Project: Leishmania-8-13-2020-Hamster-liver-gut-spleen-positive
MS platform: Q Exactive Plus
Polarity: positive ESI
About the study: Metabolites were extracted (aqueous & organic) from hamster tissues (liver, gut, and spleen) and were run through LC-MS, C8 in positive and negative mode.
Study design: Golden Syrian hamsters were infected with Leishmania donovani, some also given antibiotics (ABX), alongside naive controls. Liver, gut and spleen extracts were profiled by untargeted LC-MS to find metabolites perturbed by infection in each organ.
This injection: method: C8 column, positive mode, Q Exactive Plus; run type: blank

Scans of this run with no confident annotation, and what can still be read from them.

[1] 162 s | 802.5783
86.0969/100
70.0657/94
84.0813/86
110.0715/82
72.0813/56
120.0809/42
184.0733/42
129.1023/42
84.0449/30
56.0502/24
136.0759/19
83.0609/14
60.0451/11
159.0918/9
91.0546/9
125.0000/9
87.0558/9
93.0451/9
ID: Small ions: 86.0969 C5H12N+, 84.0813 C5H10N+, 70.0657 C4H8N+.

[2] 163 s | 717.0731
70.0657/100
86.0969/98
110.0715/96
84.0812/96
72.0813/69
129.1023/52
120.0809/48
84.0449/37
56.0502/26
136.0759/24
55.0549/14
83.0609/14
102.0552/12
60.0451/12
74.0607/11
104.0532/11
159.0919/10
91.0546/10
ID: Small ions: 110.0715 C5H8N3+, 86.0969 C5H12N+, 70.0657 C4H8N+.

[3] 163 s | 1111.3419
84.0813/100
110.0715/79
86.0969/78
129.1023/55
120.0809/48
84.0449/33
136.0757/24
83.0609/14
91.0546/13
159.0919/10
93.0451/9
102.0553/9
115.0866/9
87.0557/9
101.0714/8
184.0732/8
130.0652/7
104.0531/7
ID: Small ions: 110.0715 C5H8N3+, 86.0969 C5H12N+, 84.0813 C5H10N+.

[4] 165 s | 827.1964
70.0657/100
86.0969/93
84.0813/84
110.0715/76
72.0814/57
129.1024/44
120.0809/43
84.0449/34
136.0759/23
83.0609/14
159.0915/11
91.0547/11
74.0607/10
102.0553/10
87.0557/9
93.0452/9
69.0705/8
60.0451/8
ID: Small ions: 86.0969 C5H12N+, 84.0813 C5H10N+, 70.0657 C4H8N+.

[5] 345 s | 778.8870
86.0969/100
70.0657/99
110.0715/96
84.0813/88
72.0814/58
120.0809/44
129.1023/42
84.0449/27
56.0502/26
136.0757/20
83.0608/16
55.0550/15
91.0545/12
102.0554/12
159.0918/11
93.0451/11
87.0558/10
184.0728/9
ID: Small ions: 110.0715 C5H8N3+, 86.0969 C5H12N+, 70.0657 C4H8N+.

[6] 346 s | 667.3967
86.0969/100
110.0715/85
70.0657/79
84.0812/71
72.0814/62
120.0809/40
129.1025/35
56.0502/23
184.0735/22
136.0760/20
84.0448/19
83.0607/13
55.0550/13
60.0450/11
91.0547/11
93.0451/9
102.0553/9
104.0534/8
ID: Small ions: 110.0715 C5H8N3+, 86.0969 C5H12N+, 70.0657 C4H8N+.

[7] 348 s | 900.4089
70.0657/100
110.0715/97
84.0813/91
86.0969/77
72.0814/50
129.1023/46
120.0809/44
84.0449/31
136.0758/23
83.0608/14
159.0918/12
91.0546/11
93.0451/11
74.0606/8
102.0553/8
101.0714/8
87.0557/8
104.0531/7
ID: Small ions: 110.0715 C5H8N3+, 84.0813 C5H10N+, 70.0657 C4H8N+.

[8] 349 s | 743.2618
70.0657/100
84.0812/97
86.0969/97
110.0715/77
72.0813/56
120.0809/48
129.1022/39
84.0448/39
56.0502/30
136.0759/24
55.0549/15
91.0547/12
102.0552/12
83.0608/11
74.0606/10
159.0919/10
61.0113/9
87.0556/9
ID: Small ions: 86.0969 C5H12N+, 84.0812 C5H10N+, 70.0657 C4H8N+.
